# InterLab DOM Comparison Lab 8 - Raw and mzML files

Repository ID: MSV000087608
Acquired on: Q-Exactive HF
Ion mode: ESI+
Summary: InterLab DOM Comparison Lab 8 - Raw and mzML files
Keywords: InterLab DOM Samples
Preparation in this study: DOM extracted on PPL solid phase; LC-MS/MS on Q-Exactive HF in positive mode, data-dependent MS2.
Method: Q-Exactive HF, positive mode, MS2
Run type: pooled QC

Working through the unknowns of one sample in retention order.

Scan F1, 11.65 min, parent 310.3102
57.071 4 C4H9+
69.071 6 C5H9+
72.045 11 C3H6NO+
81.070 4 C6H9+
83.086 9 C6H11+
95.086 5 C7H11+
97.102 7 C7H13+
109.101 5 C8H13+
114.092 5 C6H12NO+
128.107 4 C7H14NO+
135.117 4 C10H15+
215.244 14
215.258 13
228.232 10 C14H30NO+
275.274 5 C20H35+
293.284 6
301.692 4
310.310 100 C20H40NO+ (precursor)
Annotation?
The ion is C20H40NO+. (p = 1.00)

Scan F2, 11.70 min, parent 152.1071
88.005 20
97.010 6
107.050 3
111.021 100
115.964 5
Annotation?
Best ion formula, uncertain: C9H14NO+. Much of the strong signal is not assigned to this ion.

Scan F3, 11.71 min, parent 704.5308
60.045 7 C2H6NO+
95.086 5 C7H11+
109.102 4 C8H13+
244.227 10 C14H30NO2+
266.284 19 C18H36N+
284.295 22 C18H38NO+
301.684 3
492.479 6 C32H62NO2+
510.488 100 C32H64NO3+
528.499 31 C32H66NO4+
What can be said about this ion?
[M+H]+ of C38H73NO10; a weak lead is Alpha-Galactouronosylceramide II, CCCCCCCCCCCCCCCC(O)C(COC1OC(C(=O)O)C(O)C(O)C1O)NC(=O)C(O)CCCCCCCCCCCC or something close to it. Likely class: Sphingolipids. (p = 0.69).
Possible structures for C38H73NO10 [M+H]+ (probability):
Alpha-Galactouronosylceramide II, CCCCCCCCCCCCCCCC(O)C(COC1OC(C(=O)O)C(O)C(O)C1O)NC(=O)C(O)CCCCCCCCCCCC: 0.69
something else: 0.31

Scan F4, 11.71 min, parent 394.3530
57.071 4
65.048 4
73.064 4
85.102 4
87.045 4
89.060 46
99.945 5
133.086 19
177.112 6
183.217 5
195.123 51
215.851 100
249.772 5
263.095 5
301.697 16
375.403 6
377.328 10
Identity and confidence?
Unassigned.

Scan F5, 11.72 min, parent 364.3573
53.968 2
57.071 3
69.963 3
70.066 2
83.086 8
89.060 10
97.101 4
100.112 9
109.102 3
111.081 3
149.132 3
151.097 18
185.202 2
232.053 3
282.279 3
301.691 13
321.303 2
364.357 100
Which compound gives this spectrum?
Best ion formula, uncertain: C24H46NO+. This spectrum alone may not be enough to confirm it.

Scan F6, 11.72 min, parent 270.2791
57.071 3 C4H9+
60.045 2 C2H6NO+
71.086 3 C5H11+
158.154 4 C9H20NO+
225.091 6
229.236 2
239.789 2
270.279 100 C17H36NO+ (precursor)
What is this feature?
The ion is C17H36NO+. (p = 0.92).
Possible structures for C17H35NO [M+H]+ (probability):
7-methyl-N-octyloctanamide, CCCCCCCCNC(=O)CCCCCC(C)C: 0.11
Capsi-amide, CC(=O)NCCCCCCCCCCCCC(C)C: 0.05
N,N-bis(2-ethylhexyl)formamide, CCCCC(CC)CN(C=O)CC(CC)CCCC: 0.04
something else: 0.80

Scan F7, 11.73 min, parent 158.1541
53.039 3 C4H5+
57.071 3 C4H9+
58.903 1
88.076 2 C4H10NO+
88.079 1
95.050 10
95.086 1 C7H11+
96.130 1
99.081 4 C6H11O+
102.092 19 C5H12NO+
105.045 3
115.987 1
116.107 2 C6H14NO+
117.028 1
118.083 1
132.159 1
141.000 9
158.154 100 C9H20NO+ (precursor)
Best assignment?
Best ion formula, uncertain: C9H20NO+. (p = 0.73)

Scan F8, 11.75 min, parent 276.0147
109.029 8 C6H5O2+
110.037 4
166.986 5
167.994 79 C7H6NS2+
169.989 3
216.223 32
276.015 100 C13H10NO2S2+ (precursor)
Best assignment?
Best ion formula, uncertain: C13H10NO2S2+. (p = 0.58).
Possible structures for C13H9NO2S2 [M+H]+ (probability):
2-(1,3-benzothiazol-2-ylsulfanyl)benzene-1,4-diol, Oc1ccc(O)c(Sc2nc3ccccc3s2)c1: 0.25
something else: 0.75

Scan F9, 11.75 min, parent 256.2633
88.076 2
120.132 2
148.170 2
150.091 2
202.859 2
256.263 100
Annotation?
The ion is C16H34NO+. This scan alone may not settle the call.

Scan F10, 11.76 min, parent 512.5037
88.076 4 C4H10NO+
89.060 19
102.092 4 C5H12NO+
106.142 3
133.086 12
220.905 8
220.924 8
220.939 11
220.950 8
228.232 4 C14H30NO+
256.263 46 C16H34NO+
274.276 3 C16H36NO2+
283.263 42 C18H35O2+
301.700 4
311.295 4 C20H39O2+
327.201 12
494.492 5
512.504 100 C32H66NO3+ (precursor)
Identity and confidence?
Best ion formula, uncertain: C32H66NO3+. Possibly formed in the source. (p = 0.87)

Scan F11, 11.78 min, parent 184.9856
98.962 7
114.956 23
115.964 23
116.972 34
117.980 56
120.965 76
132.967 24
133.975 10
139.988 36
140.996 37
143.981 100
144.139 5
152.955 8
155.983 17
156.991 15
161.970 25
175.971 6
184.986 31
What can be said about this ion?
Precursor loses CO to 156.991, CO2 to 140.996.

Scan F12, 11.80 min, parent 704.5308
60.045 7 C2H6NO+
67.055 4
69.071 5 C5H9+
81.071 6 C6H9+
83.086 5 C6H11+
95.086 6 C7H11+
109.102 3
244.227 14 C14H30NO2+
254.284 7 C17H36N+
266.284 27 C18H36N+
284.295 26 C18H38NO+
492.478 8 C32H62NO2+
510.489 100 C32H64NO3+
528.499 36 C32H66NO4+
Annotation?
[M+H]+ of C38H73NO10; a weak lead is Alpha-Galactouronosylceramide II, CCCCCCCCCCCCCCCC(O)C(COC1OC(C(=O)O)C(O)C(O)C1O)NC(=O)C(O)CCCCCCCCCCCC or something close to it. (p = 0.70).
Possible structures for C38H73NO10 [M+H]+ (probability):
Alpha-Galactouronosylceramide II, CCCCCCCCCCCCCCCC(O)C(COC1OC(C(=O)O)C(O)C(O)C1O)NC(=O)C(O)CCCCCCCCCCCC: 0.70
something else: 0.30

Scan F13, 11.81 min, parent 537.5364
281.295 30 C18H37N2+
282.279 100 C18H36NO+
299.306 26 C18H39N2O+
301.694 4
537.534 18 C34H69N2O2+ (precursor)
Best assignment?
Likely N-[2-(hexadecanoylamino)ethyl]hexadecanamide, CCCCCCCCCCCCCCCC(=O)NCCNC(=O)CCCCCCCCCCCCCCC or a close isomer (C34H68N2O2, [M+H]+). (p = 0.72).
Possible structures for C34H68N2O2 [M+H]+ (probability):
N-[2-(hexadecanoylamino)ethyl]hexadecanamide, CCCCCCCCCCCCCCCC(=O)NCCNC(=O)CCCCCCCCCCCCCCC: 0.72
2-hexyl-N-[2-(2-hexyldecanoylamino)ethyl]decanamide, CCCCCCCCC(CCCCCC)C(=O)NCCNC(=O)C(CCCCCC)CCCCCCCC: 0.04
something else: 0.24

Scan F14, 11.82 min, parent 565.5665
96.007 4
124.056 6
124.061 5
152.092 4
172.909 4
201.127 4
209.193 4
281.295 32
282.279 100 C18H36NO+
299.305 29
301.688 12
302.822 5
309.326 41
310.310 96 C20H40NO+
313.196 4
327.337 24
505.978 6
565.566 39 C36H73N2O2+ (precursor)
Identity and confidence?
Likely N-[2-(hexadecanoylamino)ethyl]octadecanamide, CCCCCCCCCCCCCCCCCC(=O)NCCNC(=O)CCCCCCCCCCCCCCC or a close isomer (C36H72N2O2, [M+H]+). (p = 0.72).
Possible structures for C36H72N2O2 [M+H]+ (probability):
N-[2-(hexadecanoylamino)ethyl]octadecanamide, CCCCCCCCCCCCCCCCCC(=O)NCCNC(=O)CCCCCCCCCCCCCCC: 0.72
something else: 0.28

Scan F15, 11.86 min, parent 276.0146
109.029 8 C6H5O2+
110.037 3
166.986 7
167.994 100 C7H6NS2+
169.989 3
276.015 100 C13H10NO2S2+ (precursor)
Best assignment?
Best ion formula, uncertain: C13H10NO2S2+. (p = 0.58).
Possible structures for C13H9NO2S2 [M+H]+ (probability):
2-(1,3-benzothiazol-2-ylsulfanyl)benzene-1,4-diol, Oc1ccc(O)c(Sc2nc3ccccc3s2)c1: 0.25
something else: 0.75

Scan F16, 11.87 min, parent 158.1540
53.039 2 C4H5+
57.071 4 C4H9+
60.045 2 C2H6NO+
66.944 1
88.076 2 C4H10NO+
95.050 8
99.081 4 C6H11O+
102.092 19 C5H12NO+
105.045 3
112.076 2
117.028 2
141.001 5
151.200 1
158.154 100 C9H20NO+ (precursor)
Best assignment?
Best ion formula, uncertain: C9H20NO+. (p = 0.73)

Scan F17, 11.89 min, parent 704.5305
60.045 9 C2H6NO+
95.086 6 C7H11+
97.102 3
219.782 21
244.227 10 C14H30NO2+
266.284 18 C18H36N+
284.295 20 C18H38NO+
492.478 5 C32H62NO2+
510.488 100 C32H64NO3+
528.498 38 C32H66NO4+
Which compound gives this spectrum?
[M+H]+ of C38H73NO10; a weak lead is Alpha-Galactouronosylceramide II, CCCCCCCCCCCCCCCC(O)C(COC1OC(C(=O)O)C(O)C(O)C1O)NC(=O)C(O)CCCCCCCCCCCC or something close to it. (p = 0.68).
Possible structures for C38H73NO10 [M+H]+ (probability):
Alpha-Galactouronosylceramide II, CCCCCCCCCCCCCCCC(O)C(COC1OC(C(=O)O)C(O)C(O)C1O)NC(=O)C(O)CCCCCCCCCCCC: 0.68
something else: 0.32

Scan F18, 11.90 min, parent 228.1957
67.055 17 C5H7+
69.071 12 C5H9+
81.070 24 C6H9+
83.086 33 C6H11+
95.086 78 C7H11+
97.102 18 C7H13+
109.102 51 C8H13+
111.081 14 C7H11O+
119.086 11 C9H11+
133.101 13 C10H13+
134.096 11
151.148 13 C11H19+
163.965 13
175.148 62 C13H19+
186.981 14
193.159 30 C13H21O+
215.108 100
228.196 23 C13H26NO2+ (precursor)
What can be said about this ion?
The ion is C13H26NO2+. (p = 1.00)

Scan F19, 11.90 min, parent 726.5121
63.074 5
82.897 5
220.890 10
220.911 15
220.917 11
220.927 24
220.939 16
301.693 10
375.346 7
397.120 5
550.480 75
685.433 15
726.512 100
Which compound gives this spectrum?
Best ion formula, uncertain: C38H73NNaO10+. This scan alone may not settle the call.

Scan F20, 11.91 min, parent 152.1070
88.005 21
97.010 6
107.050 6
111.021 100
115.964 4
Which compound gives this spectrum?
Best ion formula, uncertain: C9H14NO+. Much of the strong signal is not assigned to this ion.

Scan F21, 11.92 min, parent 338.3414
57.071 14 C4H9+
69.071 19 C5H9+
71.086 12 C5H11+
81.070 15 C6H9+
83.086 24 C6H11+
85.102 7 C6H13+
95.086 15 C7H11+
97.102 25 C7H13+
100.076 8 C5H10NO+
109.101 11 C8H13+
111.117 13 C8H15+
114.092 9 C6H12NO+
121.101 10 C9H13+
135.117 12 C10H15+
149.133 8 C11H17+
303.304 19
321.315 23 C22H41O+
338.341 100 C22H44NO+ (precursor)
Identity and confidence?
Likely formula C22H43NO ([M+H]+, ion C22H44NO+). (p = 0.95)

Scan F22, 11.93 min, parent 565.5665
71.031 5
140.000 5
204.898 5
267.992 6
281.295 36
282.279 100 C18H36NO+
299.305 30
301.697 24
309.326 41
310.311 96 C20H40NO+
327.337 25
378.973 5
411.797 5
412.660 5
545.591 6
545.636 6
565.565 39 C36H73N2O2+ (precursor)
Which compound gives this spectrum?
Likely N-[2-(hexadecanoylamino)ethyl]octadecanamide, CCCCCCCCCCCCCCCCCC(=O)NCCNC(=O)CCCCCCCCCCCCCCC or a close isomer (C36H72N2O2, [M+H]+). (p = 0.72).
Possible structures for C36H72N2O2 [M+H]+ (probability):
N-[2-(hexadecanoylamino)ethyl]octadecanamide, CCCCCCCCCCCCCCCCCC(=O)NCCNC(=O)CCCCCCCCCCCCCCC: 0.72
something else: 0.28

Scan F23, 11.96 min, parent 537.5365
220.927 8
220.943 7
220.954 8
281.295 32 C18H37N2+
282.279 100 C18H36NO+
299.305 24
537.534 18 C34H69N2O2+ (precursor)
Annotation?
Likely N-[2-(hexadecanoylamino)ethyl]hexadecanamide, CCCCCCCCCCCCCCCC(=O)NCCNC(=O)CCCCCCCCCCCCCCC or a close isomer (C34H68N2O2, [M+H]+). (p = 0.71).
Possible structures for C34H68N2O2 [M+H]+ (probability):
N-[2-(hexadecanoylamino)ethyl]hexadecanamide, CCCCCCCCCCCCCCCC(=O)NCCNC(=O)CCCCCCCCCCCCCCC: 0.71
2-hexyl-N-[2-(2-hexyldecanoylamino)ethyl]decanamide, CCCCCCCCC(CCCCCC)C(=O)NCCNC(=O)C(CCCCCC)CCCCCCCC: 0.04
something else: 0.25

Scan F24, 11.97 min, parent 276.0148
109.029 12 C6H5O2+
110.037 4
166.986 5
167.994 93 C7H6NS2+
169.989 4
276.015 100 C13H10NO2S2+ (precursor)
Best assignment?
Best ion formula, uncertain: C13H10NO2S2+. (p = 0.58).
Possible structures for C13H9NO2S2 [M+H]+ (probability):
2-(1,3-benzothiazol-2-ylsulfanyl)benzene-1,4-diol, Oc1ccc(O)c(Sc2nc3ccccc3s2)c1: 0.25
something else: 0.75

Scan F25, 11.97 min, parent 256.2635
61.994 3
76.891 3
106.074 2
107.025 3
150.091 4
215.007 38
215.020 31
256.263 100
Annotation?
Best ion formula, uncertain: C16H34NO+. This scan alone may not settle the call.
